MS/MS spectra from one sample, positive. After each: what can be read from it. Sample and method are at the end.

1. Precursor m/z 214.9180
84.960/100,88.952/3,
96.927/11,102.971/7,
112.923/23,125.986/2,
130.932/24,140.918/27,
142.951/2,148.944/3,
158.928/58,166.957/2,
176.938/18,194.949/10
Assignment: Likely inorganic or metal-containing ion. Retention 13 s.

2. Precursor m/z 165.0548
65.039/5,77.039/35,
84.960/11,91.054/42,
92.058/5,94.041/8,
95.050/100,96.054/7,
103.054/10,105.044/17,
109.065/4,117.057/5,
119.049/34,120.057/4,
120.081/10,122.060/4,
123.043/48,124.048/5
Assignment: Precursor loses C2H2O to 123.043, CH2O2 to 119.049, C2H2O3 to 91.054. Small ions: 103.054 C8H7+, 95.050 C6H7O+, 91.054 C7H7+, 77.039 C6H5+, 65.039 C5H5+. Often a marker: 91.054 (benzyl or tropylium); isomers are possible. Retention 21 s.

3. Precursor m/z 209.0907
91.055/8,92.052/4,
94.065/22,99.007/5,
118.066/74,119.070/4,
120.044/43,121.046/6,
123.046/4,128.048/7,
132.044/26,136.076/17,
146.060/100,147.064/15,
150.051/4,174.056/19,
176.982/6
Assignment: Small ions: 136.076 C8H10NO+, 118.066 C8H8N+, 94.065 C6H8N+, 91.055 C7H7+. Often a marker: 136.076 (tyrosine immonium); isomers are possible. Retention 29 s.

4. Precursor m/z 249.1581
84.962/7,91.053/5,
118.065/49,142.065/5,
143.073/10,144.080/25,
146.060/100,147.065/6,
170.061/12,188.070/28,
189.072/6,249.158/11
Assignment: Best ion formula, uncertain: C12H22N2NaO2+. This ion alone may not settle the call. Some main peaks are unassigned, so the spectrum may be mixed. Retention 95 s.

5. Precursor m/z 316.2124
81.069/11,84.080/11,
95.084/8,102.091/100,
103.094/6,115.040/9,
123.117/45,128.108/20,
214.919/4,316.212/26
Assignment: Best ion formula, uncertain: C16H30NO5+. This spectrum alone may not be enough to confirm it. Retention 177 s.
Peaks: m/z 316.212 C16H30NO5+ precursor | m/z 128.108 C7H14NO+ (C9H16O4 lost) | m/z 123.117 C9H15+ (C7H15NO5 lost) | m/z 102.091 C5H12NO+ | m/z 81.069 C6H9+

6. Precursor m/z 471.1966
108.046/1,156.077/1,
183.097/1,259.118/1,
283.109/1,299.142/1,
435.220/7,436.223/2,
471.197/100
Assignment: Precursor loses HCl to 435.220. Small ions: 156.077 C6H10N3O2+. Retention 226 s.

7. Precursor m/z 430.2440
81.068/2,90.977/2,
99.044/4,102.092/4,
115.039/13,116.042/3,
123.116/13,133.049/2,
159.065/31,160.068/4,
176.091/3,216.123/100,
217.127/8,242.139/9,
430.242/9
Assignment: Likely COC(=O)CCC(=O)OCCN1C(C)(C)CC(OC(=O)CCC(=O)OC)CC1(C)C (C21H35NO8, [M+H]+). Class: Carboxylic acids and derivatives. Retention 238 s.
Peaks: m/z 430.242 C21H36NO8+ precursor | m/z 242.139 C12H20NO4+ (C9H16O4 lost) | m/z 216.123 C10H18NO4+ | m/z 159.065 C7H11O4+ (piece *CCOC(=O)CCC(=O)OC) | m/z 123.116 C9H15+ | m/z 115.039 C5H7O3+ (piece *C(=O)CCC(=O)OC) | m/z 99.044 C5H7O2+
Chance of each structure for C21H35NO8 [M+H]+: COC(=O)CCC(=O)OCCN1C(C)(C)CC(OC(=O)CCC(=O)OC)CC1(C)C, p=0.78 | something else, p=0.22

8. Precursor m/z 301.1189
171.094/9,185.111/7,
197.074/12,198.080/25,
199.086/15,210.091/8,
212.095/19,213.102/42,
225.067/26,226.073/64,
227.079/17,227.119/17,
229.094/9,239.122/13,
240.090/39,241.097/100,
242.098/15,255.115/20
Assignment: C16H17N2O4+; most likely C16H16N2O4 as [M+H]+. No structure assigned. Retention 264 s.
Peaks: m/z 241.097 C14H13N2O2+ (C2H4O2 lost) | m/z 240.090 C14H12N2O2+• | m/z 227.119 C14H15N2O+ (C2H2O3 lost) | m/z 226.073 C13H10N2O2+• | m/z 213.102 C13H13N2O+ (C3H4O3 lost) | m/z 210.091 C14H12NO+ (C2H5NO3 lost) | m/z 199.086 C12H11N2O+ (C4H6O3 lost) | m/z 198.080 C12H10N2O+•

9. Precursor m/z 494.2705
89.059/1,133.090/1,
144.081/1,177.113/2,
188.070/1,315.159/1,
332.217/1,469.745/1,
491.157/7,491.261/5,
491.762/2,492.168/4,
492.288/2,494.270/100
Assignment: Precursor loses C6H10O5 to 332.217. Small ions: 144.081 C10H10N+, 89.059 C4H9O2+. Often a marker: 89.059 (polyethylene glycol unit); isomers are possible. Retention 264 s.

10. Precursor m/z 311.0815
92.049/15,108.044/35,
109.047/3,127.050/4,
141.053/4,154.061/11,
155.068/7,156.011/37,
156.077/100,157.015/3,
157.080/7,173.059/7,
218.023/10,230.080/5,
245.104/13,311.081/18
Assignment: Likely Sulfadimethoxine, COc1cc(NS(=O)(=O)c2ccc(N)cc2)nc(OC)n1 (C12H14N4O4S, [M+H]+). Class: Benzene and substituted derivatives. Retention 265 s.
Peaks: m/z 311.081 C12H15N4O4S+ precursor | m/z 245.104 C12H13N4O2+ (H2O2S lost) | m/z 218.023 C6H8N3O4S+ (piece *S(=O)(=O)Nc1cc(OC)nc(OC)n1) | m/z 156.077 C6H10N3O2+ (piece *Nc1cc(OC)nc(OC)n1) | m/z 156.011 C6H6NO2S+ (piece *S(=O)(=O)c1ccc(N)cc1) | m/z 154.061 C6H8N3O2+ (piece *Nc1cc(OC)nc(OC)n1) | m/z 108.044 C6H6NO+ | m/z 92.049 C6H6N+ (piece *c1ccc(N)cc1)
Chance of each structure for C12H14N4O4S [M+H]+: Sulfadimethoxine, COc1cc(NS(=O)(=O)c2ccc(N)cc2)nc(OC)n1, p=0.79 | sulphamoprine, COc1cc(OC)nc(NS(=O)(=O)c2ccc(N)cc2)n1, p=0.09 | Sulfadoxine, COc1ncnc(NS(=O)(=O)c2ccc(N)cc2)c1OC, p=0.05 | something else, p=0.07

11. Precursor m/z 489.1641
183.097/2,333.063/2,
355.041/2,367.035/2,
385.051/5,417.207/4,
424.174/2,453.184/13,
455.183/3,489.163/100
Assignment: Best ion formula, uncertain: C24H31ClNaO7+. A better scan would help confirm this. Retention 266 s.

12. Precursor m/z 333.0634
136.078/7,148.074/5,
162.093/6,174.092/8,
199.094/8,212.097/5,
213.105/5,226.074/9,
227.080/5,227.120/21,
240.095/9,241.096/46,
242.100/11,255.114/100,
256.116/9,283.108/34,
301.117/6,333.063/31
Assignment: The ion is C12H14N4NaO4S+. This ion alone may not settle the call. Some main peaks are unassigned, so the spectrum may be mixed. Retention 267 s.

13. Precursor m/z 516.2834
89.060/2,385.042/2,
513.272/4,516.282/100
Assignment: Best ion formula, uncertain: C22H46NO10S+. A better scan would help confirm this. Retention 267 s.

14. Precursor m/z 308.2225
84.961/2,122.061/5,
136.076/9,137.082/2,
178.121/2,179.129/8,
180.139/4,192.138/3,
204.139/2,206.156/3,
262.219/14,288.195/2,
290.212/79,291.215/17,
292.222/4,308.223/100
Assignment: C18H30NO3+; most likely C18H29NO3 as [M+H]+. No structure assigned. A better scan would help confirm this. Retention 286 s.
Peaks: m/z 308.223 C18H30NO3+ precursor | m/z 290.212 C18H28NO2+ (H2O lost) | m/z 192.138 C12H18NO+ (C6H12O2 lost) | m/z 136.076 C8H10NO+ (C10H20O2 lost) | m/z 122.061 C7H8NO+ (C11H22O2 lost)

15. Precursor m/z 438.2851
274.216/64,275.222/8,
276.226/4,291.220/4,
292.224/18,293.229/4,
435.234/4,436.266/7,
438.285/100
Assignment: Best ion formula, uncertain: C24H40NO6+. Retention 287 s.
Peaks: m/z 438.285 C24H40NO6+ precursor | m/z 274.216 C18H28NO+ (C6H12O5 lost)

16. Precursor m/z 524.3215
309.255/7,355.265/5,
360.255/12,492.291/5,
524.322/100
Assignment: The ion is C28H46NO8+. A better scan would help confirm this. Retention 297 s.

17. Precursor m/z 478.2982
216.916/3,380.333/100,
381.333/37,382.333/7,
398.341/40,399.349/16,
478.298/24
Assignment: Best ion formula, uncertain: C27H44NO4S+. Class: Steroids and steroid derivatives. Retention 298 s.
Peaks: m/z 478.298 C27H44NO4S+ precursor | m/z 398.341 C27H44NO+ (SO3 lost) | m/z 380.333 C27H42N+ (H2O4S lost)

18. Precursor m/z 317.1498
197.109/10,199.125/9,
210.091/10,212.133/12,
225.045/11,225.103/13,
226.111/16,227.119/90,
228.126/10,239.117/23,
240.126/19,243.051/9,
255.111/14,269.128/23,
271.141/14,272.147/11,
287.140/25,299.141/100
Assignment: The ion is C17H21N2O4+. A better scan would help confirm this. Retention 299 s.

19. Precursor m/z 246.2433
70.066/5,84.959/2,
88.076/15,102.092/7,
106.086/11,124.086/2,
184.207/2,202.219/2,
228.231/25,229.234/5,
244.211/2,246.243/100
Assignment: The ion is C14H32NO2+. Retention 305 s.
Peaks: m/z 246.243 C14H32NO2+ precursor | m/z 184.207 C12H26N+ (C2H6O2 lost)

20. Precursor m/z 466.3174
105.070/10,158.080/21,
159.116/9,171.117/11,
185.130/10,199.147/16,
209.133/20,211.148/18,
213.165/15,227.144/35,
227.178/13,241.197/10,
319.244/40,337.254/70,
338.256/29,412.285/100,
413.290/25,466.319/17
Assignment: Likely glycocholic acid, CC(CCC(=O)NCC(=O)O)C1CCC2C3C(O)CC4CC(O)CCC4(C)C3CC(O)C12C (C26H43NO6, [M+H]+). Class: Steroids and steroid derivatives. Retention 318 s.
Peaks: m/z 466.319 C26H44NO6+ precursor | m/z 412.285 C26H38NO3+ (3 H2O lost) | m/z 337.254 C24H33O+ (C2H11NO5 lost) | m/z 227.144 C16H19O+ | m/z 213.165 C16H21+ | m/z 211.148 C16H19+ | m/z 209.133 C16H17+ | m/z 199.147 C15H19+ | m/z 171.117 C13H15+ | m/z 158.080 C7H12NO3+ (piece *C(C)CCC(=O)NCC(=O)O) | m/z 105.070 C8H9+
Chance of each structure for C26H43NO6 [M+H]+: glycocholic acid, CC(CCC(=O)NCC(=O)O)C1CCC2C3C(O)CC4CC(O)CCC4(C)C3CC(O)C12C, p=0.88 | something else, p=0.12

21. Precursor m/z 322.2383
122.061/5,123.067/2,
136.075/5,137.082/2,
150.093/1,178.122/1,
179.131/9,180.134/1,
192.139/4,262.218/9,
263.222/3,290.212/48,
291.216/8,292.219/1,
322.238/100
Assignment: Tentatively methyl 12-(5-hydroxy-6-methyl-2-pyridinyl)dodecanoate, COC(=O)CCCCCCCCCCCc1ccc(O)c(C)n1 or a related isomer (C19H31NO3, [M+H]+). Retention 319 s.
Peaks: m/z 322.238 C19H32NO3+ precursor | m/z 290.212 C18H28NO2+ (CH4O lost) | m/z 262.218 C17H28NO+ (C2H4O2 lost) | m/z 179.131 C11H17NO+• | m/z 136.075 C8H10NO+ (C11H22O2 lost)
Chance of each structure for C19H31NO3 [M+H]+: methyl 12-(5-hydroxy-6-methyl-2-pyridinyl)dodecanoate, COC(=O)CCCCCCCCCCCc1ccc(O)c(C)n1, p=0.27 | something else, p=0.73

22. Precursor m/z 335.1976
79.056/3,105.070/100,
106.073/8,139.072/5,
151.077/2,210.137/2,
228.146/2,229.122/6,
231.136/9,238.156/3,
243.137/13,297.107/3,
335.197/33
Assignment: C19H23N6+; most likely C19H22N6 as [M+H]+. No structure assigned. A better scan would help confirm this. Retention 327 s.
Peaks: m/z 335.197 C19H23N6+ precursor | m/z 105.070 C8H9+

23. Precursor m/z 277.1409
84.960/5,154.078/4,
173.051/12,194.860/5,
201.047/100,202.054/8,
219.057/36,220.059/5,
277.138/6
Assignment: The ion is C14H22NaO4+. This ion alone may not settle the call. Some main peaks are unassigned, so the spectrum may be mixed. Retention 334 s.

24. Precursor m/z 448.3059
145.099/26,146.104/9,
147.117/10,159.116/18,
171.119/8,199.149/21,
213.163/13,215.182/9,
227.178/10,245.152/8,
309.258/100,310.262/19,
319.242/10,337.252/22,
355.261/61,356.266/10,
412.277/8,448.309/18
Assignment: Best ion formula, uncertain: C26H42NO5+. This spectrum alone may not be enough to confirm it. Retention 337 s.

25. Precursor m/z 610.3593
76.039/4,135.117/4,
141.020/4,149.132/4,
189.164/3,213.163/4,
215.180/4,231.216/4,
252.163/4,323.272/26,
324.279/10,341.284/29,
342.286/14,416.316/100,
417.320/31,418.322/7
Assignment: Tentatively CC(CCC(=O)NCC(=O)O)C1CCC2C3CCC4CC(OC5OC(C(=O)O)C(O)C(O)C5O)CCC4(C)C3CCC12C or a related isomer (C32H51NO10, [M+H]+). Class: Steroids and steroid derivatives. Retention 345 s.
Peaks: m/z 416.316 C26H42NO3+ (C6H10O7 lost) | m/z 341.284 C24H37O+ | m/z 323.272 C24H35+ | m/z 215.180 C16H23+ | m/z 76.039 C2H6NO2+
Chance of each structure for C32H51NO10 [M+H]+: CC(CCC(=O)NCC(=O)O)C1CCC2C3CCC4CC(OC5OC(C(=O)O)C(O)C(O)C5O)CCC4(C)C3CCC12C, p=0.61 | something else, p=0.39

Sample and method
Species: Homo sapiens
Mass spectrometer: maXis
Preparation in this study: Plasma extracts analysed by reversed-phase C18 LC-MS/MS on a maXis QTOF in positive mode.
Material: blood plasma
Method: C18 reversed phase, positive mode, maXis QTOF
Study: ONR - Human-Plasma - QTOF
Repository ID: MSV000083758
